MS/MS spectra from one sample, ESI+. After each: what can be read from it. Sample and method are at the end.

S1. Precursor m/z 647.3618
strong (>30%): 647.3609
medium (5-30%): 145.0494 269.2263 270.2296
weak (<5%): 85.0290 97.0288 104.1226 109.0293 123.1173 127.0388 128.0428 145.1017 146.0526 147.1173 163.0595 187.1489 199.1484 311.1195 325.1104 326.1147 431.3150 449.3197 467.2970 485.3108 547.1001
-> Ion formula probably C32H55O13+. Another ion of the same compound would help confirm this. (p = 0.65). Retention 5.5 min.
Fragment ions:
- 647.3609 = precursor
- 485.3108 = C26H45O8+
- 269.2263 = C20H29+
- 163.0595 = C6H11O5+
- 145.1017 = C11H13+
- 145.0494 = C6H9O4+
- 127.0388 = C6H7O3+
- 97.0288 = C5H5O2+
- 85.0290 = C4H5O2+

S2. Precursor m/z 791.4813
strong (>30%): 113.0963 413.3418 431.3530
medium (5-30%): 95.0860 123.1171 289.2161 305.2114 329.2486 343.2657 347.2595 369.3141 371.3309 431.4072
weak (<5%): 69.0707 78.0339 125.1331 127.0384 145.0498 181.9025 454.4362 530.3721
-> Low-mass fragments fit 123.1171 C9H15+, 113.0963 C7H13O+, 95.0860 C7H11+. Formula: undetermined. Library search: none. Retention 5.7 min.

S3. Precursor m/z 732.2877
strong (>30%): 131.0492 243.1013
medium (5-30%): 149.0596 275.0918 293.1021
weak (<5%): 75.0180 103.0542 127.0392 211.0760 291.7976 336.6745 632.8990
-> Ranked ion formulas (unconfirmed): C36H46NO15+, score 0.20. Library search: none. Retention 5.5 min.

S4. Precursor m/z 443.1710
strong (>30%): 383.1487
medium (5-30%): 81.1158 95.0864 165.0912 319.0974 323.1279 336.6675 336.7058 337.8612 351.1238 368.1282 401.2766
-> Ion formula probably C24H27O8+. This scan alone may not settle the call. (p = 0.88). Retention 5.8 min.
Fragment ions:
- 383.1487 = C22H23O6+ loss of C2H4O2
- 351.1238 = C21H19O5+ loss of C3H8O3
- 323.1279 = C20H19O4+
- 165.0912 = C10H13O2+
- 95.0864 = C7H11+

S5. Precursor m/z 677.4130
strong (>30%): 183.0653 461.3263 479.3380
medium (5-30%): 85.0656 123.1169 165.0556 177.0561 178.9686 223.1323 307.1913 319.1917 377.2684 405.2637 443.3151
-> Low-mass fragments fit 123.1169 C9H15+, 85.0656 C5H9O+. Formula: undetermined. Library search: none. Retention 5.4 min.

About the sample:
Organism or sample type: Vanilla planifolia
Instrument: Orbitrap Fusion
Run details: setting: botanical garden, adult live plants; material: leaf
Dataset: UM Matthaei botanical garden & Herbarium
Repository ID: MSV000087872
